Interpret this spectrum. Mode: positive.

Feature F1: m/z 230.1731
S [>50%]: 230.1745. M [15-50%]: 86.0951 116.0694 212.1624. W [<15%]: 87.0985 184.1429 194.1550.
Best ion formula, uncertain: C12H24NO3+. tR 1.8 min.
Peak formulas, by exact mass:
- 86.0951: C5H12N+
- 116.0694: C5H10NO2+
- 212.1624: C12H22NO2+
- 230.1745: C12H24NO3+ precursor

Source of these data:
Organism: Homo sapiens
MS platform: maXis
Study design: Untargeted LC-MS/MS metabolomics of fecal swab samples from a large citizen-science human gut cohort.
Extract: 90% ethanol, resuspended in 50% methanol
Clinical group: unhealthy (not otherwise specified)
Material: feces
Dataset: AmericanGut3K dataset
